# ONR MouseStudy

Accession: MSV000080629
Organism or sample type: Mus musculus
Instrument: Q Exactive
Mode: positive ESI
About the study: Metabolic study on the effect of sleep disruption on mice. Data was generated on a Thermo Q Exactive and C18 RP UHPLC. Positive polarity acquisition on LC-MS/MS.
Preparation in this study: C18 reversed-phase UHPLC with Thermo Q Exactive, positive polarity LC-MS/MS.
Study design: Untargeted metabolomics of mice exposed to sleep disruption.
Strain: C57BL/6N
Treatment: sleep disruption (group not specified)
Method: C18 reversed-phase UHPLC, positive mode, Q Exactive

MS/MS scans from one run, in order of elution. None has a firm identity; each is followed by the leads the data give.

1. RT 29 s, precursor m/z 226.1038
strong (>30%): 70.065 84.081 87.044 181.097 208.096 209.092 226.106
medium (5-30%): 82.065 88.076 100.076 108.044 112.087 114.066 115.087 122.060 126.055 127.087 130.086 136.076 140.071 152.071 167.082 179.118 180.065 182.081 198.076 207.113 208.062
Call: Fragments with one fitting formula: 88.076 C4H10NO+, 87.044 C4H7O2+, 84.081 C5H10N+, 82.065 C5H8N+, 70.065 C4H8N+. Formula: undetermined. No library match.

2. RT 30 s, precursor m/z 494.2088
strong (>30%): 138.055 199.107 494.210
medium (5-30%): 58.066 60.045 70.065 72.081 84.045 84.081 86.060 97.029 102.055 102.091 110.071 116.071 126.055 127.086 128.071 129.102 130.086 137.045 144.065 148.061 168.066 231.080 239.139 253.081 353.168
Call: Fragments with one fitting formula: 144.065 C6H10NO3+, 116.071 C5H10NO2+, 102.055 C4H8NO2+, 86.060 C4H8NO+, 84.081 C5H10N+, 84.045 C4H6NO+, 72.081 C4H10N+, 70.065 C4H8N+, 60.045 C2H6NO+, 58.066 C3H8N+. Formula: undetermined. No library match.

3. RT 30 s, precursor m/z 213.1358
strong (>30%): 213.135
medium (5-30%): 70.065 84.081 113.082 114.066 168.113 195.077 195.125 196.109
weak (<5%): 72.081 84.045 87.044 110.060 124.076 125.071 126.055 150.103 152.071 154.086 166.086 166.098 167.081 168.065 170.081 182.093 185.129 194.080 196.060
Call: Tentative composition C9H17N4O2+.
Fragment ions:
  70.065: C4H8N+
  72.081: C4H10N+
  84.045: C4H6NO+
  84.081: C5H10N+
  87.044: C4H7O2+
  110.060: C6H8NO+
  113.082: C4H9N4+
  114.066: C4H8N3O+ (loss of C5H9NO)
  124.076: C7H10NO+ (loss of C2H7N3O)
  125.071: C6H9N2O+ (loss of C3H8N2O)
  126.055: C6H8NO2+ (loss of C3H9N3)
  150.103: C8H12N3+ (loss of CH5NO2)
  152.071: C8H10NO2+ (loss of CH7N3)
  154.086: C8H12NO2+ (loss of CH5N3)
  166.098: C8H12N3O+ (loss of CH5NO)
  167.081: C8H11N2O2+ (loss of CH6N2)
  168.113: C8H14N3O+ (loss of CH3NO)
  182.093: C8H12N3O2+ (loss of CH5N)
  195.125: C9H15N4O+ (loss of H2O)
  196.109: C9H14N3O2+ (loss of NH3)
  213.135: C9H17N4O2+ (precursor)

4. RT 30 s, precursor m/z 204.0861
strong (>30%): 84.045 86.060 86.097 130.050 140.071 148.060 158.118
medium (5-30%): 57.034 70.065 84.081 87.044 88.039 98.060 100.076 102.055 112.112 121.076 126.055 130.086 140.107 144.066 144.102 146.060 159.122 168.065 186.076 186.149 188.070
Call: Tentatively 2-(propanoylamino)pentanedioic acid, CCC(=O)NC(CCC(=O)O)C(=O)O or a related isomer (C8H13NO5, [M+H]+). Class: Carboxylic acids and derivatives.
Fragment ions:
  57.034: C3H5O+
  70.065: C4H8N+
  84.045: C4H6NO+
  84.081: C5H10N+
  86.060: C4H8NO+
  86.097: C5H12N+
  87.044: C4H7O2+
  88.039: C3H6NO2+
  98.060: C5H8NO+
  100.076: C5H10NO+
  102.055: C4H8NO2+
  126.055: C6H8NO2+ (loss of C2H6O3)
  130.050: C5H8NO3+ (loss of C3H6O2)
  130.086: C6H12NO2+ (loss of C2H2O3)
  140.071: C7H10NO2+ (loss of CH2O2 + H2O)
  144.066: C6H10NO3+ (loss of C2H4O2)
  148.060: C5H10NO4+ (loss of C3H4O)
  168.065: C8H10NO3+ (loss of 2 H2O)
  186.076: C8H12NO4+ (loss of H2O)
Chance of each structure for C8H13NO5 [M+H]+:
  2-(propanoylamino)pentanedioic acid, CCC(=O)NC(CCC(=O)O)C(=O)O: 41%
  none of these: 59%

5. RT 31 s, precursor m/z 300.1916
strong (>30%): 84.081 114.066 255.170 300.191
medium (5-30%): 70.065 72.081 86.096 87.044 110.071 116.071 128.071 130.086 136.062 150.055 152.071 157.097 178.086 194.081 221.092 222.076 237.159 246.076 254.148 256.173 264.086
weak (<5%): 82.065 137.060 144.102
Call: Tentative composition C14H26N3O4+. This scan alone may not settle the call.
Fragment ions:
  70.065: C4H8N+
  72.081: C4H10N+
  82.065: C5H8N+
  84.081: C5H10N+
  86.096: C5H12N+
  87.044: C4H7O2+
  110.071: C5H8N3+
  114.066: C4H8N3O+
  116.071: C5H10NO2+
  128.071: C6H10NO2+
  130.086: C6H12NO2+
  137.060: C8H9O2+
  144.102: C7H14NO2+
  150.055: C8H8NO2+
  152.071: C8H10NO2+
  157.097: C7H13N2O2+
  237.159: C13H21N2O2+ (loss of CH5NO2)
  254.148: C12H20N3O3+ (loss of C2H6O)
  255.170: C13H23N2O3+ (loss of CH3NO)
  300.191: C14H26N3O4+ (precursor)

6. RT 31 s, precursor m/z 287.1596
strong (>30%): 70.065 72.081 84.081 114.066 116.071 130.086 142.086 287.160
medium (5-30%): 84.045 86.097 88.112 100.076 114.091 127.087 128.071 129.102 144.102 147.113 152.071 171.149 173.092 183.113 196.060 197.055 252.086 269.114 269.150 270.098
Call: Likely formula C13H22N2O5 ([M+H]+, ion C13H23N2O5+). Class: Carboxylic acids and derivatives.
Fragment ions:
  70.065: C4H8N+
  72.081: C4H10N+
  84.045: C4H6NO+
  84.081: C5H10N+
  86.097: C5H12N+
  88.112: C5H14N+
  100.076: C5H10NO+
  114.091: C6H12NO+
  116.071: C5H10NO2+
  127.087: C6H11N2O+
  128.071: C6H10NO2+
  129.102: C6H13N2O+
  130.086: C6H12NO2+
  142.086: C7H12NO2+
  144.102: C7H14NO2+
  147.113: C6H15N2O2+
  152.071: C8H10NO2+
  171.149: C9H19N2O+
  173.092: C7H13N2O3+
  183.113: C9H15N2O2+
  269.150: C13H21N2O4+ (loss of H2O)
  287.160: C13H23N2O5+ (precursor)

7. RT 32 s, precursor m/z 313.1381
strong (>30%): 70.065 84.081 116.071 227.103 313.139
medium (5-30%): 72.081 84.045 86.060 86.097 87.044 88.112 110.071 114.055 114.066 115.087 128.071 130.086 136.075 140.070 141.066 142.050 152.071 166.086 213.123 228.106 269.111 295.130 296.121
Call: Tentative composition C12H22N2NaO6+. Another ion of the same compound would help confirm this.
Fragment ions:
  70.065: C4H8N+
  72.081: C4H10N+
  84.045: C4H6NO+
  84.081: C5H10N+
  86.060: C4H8NO+
  86.097: C5H12N+
  87.044: C4H7O2+
  88.112: C5H14N+
  114.055: C5H8NO2+
  115.087: C5H11N2O+
  116.071: C5H10NO2+
  128.071: C6H10NO2+
  130.086: C6H12NO2+
  136.075: C8H10NO+
  140.070: C7H10NO2+
  141.066: C6H9N2O2+
  142.050: C6H8NO3+
  152.071: C8H10NO2+
  166.086: C9H12NO2+
  213.123: C10H17N2O3+
  227.103: C10H15N2O4+ (loss of C2H7NaO2)
  269.111: C10H18N2NaO5+ (loss of C2H4O)
  313.139: C12H22N2NaO6+ (precursor)

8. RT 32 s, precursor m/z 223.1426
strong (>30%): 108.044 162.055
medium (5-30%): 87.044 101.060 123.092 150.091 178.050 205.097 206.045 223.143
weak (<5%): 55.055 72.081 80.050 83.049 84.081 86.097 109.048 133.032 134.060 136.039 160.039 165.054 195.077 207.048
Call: Tentative composition C12H19N2O2+. This scan alone may not settle the call. Much of the strong signal is not assigned to this ion.

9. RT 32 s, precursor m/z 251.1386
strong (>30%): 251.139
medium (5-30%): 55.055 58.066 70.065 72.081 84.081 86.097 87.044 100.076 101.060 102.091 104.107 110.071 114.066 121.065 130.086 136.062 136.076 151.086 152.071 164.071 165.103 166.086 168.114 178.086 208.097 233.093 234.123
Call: Tentative composition C13H19N2O3+.
Fragment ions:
  55.055: C4H7+
  58.066: C3H8N+
  70.065: C4H8N+
  72.081: C4H10N+
  84.081: C5H10N+
  86.097: C5H12N+
  87.044: C4H7O2+
  100.076: C5H10NO+
  101.060: C5H9O2+
  102.091: C5H12NO+
  104.107: C5H14NO+
  121.065: C8H9O+
  130.086: C6H12NO2+
  136.076: C8H10NO+
  151.086: C8H11N2O+
  152.071: C8H10NO2+ (loss of C5H9NO)
  164.071: C9H10NO2+ (loss of C4H9NO)
  165.103: C9H13N2O+ (loss of C4H6O2)
  166.086: C9H12NO2+ (loss of C4H7NO)
  178.086: C10H12NO2+ (loss of C3H7NO)
  208.097: C11H14NO3+ (loss of C2H5N)
  251.139: C13H19N2O3+ (precursor)

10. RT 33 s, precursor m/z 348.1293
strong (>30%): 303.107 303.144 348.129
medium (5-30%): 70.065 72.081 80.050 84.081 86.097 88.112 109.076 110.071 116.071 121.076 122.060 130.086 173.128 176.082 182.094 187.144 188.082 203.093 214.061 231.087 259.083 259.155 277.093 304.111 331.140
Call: Tentative composition C14H22NO9+. This scan alone may not settle the call.
Fragment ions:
  176.082: C11H12O2+•
  182.094: C10H14O3+•
  188.082: C12H12O2+•
  203.093: C12H13NO2+•
  214.061: C13H10O3+•
  231.087: C10H15O6+
  259.083: C11H15O7+ (loss of C3H7NO2)
  277.093: C11H17O8+ (loss of C3H5NO)
  303.107: C13H19O8+ (loss of CH3NO)
  348.129: C14H22NO9+ (precursor)

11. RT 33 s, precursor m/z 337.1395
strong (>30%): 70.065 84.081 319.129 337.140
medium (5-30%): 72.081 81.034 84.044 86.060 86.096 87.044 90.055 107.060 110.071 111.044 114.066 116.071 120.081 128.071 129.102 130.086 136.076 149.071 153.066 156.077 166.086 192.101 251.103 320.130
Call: Tentative composition C16H21N2O6+. This scan alone may not settle the call.
Fragment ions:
  70.065: C4H8N+
  72.081: C4H10N+
  81.034: C5H5O+
  84.044: C4H6NO+
  84.081: C5H10N+
  86.060: C4H8NO+
  86.096: C5H12N+
  87.044: C4H7O2+
  90.055: C3H8NO2+
  107.060: C6H7N2+
  111.044: C6H7O2+
  116.071: C5H10NO2+
  120.081: C8H10N+
  128.071: C6H10NO2+
  129.102: C6H13N2O+
  130.086: C6H12NO2+
  136.076: C8H10NO+
  149.071: C8H9N2O+
  153.066: C7H9N2O2+
  166.086: C9H12NO2+
  192.101: C11H14NO2+
  251.103: C12H15N2O4+ (loss of C4H6O2)
  319.129: C16H19N2O5+ (loss of H2O)
  337.140: C16H21N2O6+ (precursor)

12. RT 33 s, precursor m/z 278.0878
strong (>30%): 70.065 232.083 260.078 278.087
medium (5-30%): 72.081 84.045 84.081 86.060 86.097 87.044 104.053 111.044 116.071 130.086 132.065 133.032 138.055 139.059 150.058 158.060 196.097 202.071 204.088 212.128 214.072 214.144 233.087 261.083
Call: Neutral losses: H2O to 260.078, CH2O2 to 232.083, CH2O2 + H2O to 214.072, C2H2O3 to 204.088. Fragments with one fitting formula: 132.065 C5H10NO3+, 116.071 C5H10NO2+, 87.044 C4H7O2+, 86.097 C5H12N+, 86.060 C4H8NO+, 84.081 C5H10N+, 84.045 C4H6NO+, 72.081 C4H10N+, 70.065 C4H8N+. Ranked ion formulas (unconfirmed): C10H16NO8+ (score 0.47, explains 76%). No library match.

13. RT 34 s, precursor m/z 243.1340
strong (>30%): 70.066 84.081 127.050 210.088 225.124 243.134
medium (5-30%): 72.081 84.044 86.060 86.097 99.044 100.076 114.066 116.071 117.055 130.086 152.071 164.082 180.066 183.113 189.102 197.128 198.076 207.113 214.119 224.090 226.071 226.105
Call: Likely formula C11H18N2O4 ([M+H]+, ion C11H19N2O4+).
Fragment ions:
  70.066: C4H8N+
  72.081: C4H10N+
  84.044: C4H6NO+
  84.081: C5H10N+
  86.060: C4H8NO+
  86.097: C5H12N+
  99.044: C5H7O2+
  100.076: C5H10NO+
  116.071: C5H10NO2+
  117.055: C5H9O3+
  127.050: C5H7N2O2+
  130.086: C6H12NO2+
  152.071: C8H10NO2+ (loss of C3H9NO2)
  180.066: C9H10NO3+ (loss of C2H9NO)
  183.113: C9H15N2O2+ (loss of C2H4O2)
  189.102: C11H13N2O+ (loss of 3 H2O)
  197.128: C10H17N2O2+ (loss of CH2O2)
  198.076: C9H12NO4+ (loss of C2H7N)
  207.113: C11H15N2O2+ (loss of 2 H2O)
  210.088: C11H14O4+•
  225.124: C11H17N2O3+ (loss of H2O)
  243.134: C11H19N2O4+ (precursor)

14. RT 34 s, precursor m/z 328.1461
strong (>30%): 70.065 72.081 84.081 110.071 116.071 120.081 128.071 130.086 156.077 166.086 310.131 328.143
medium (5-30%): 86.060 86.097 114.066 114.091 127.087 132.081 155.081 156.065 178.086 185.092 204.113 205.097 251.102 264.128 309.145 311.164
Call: Fragments with one fitting formula: 132.081 C9H10N+, 120.081 C8H10N+, 116.071 C5H10NO2+, 86.097 C5H12N+, 86.060 C4H8NO+, 84.081 C5H10N+, 72.081 C4H10N+, 70.065 C4H8N+. Formula: undetermined. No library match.

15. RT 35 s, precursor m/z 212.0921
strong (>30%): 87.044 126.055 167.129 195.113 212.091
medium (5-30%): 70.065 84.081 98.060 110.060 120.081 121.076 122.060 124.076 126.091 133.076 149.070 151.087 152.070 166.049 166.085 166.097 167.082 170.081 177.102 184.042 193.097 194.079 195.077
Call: Ion formula C10H14NO4+; adduct and structure open. This scan alone may not settle the call.
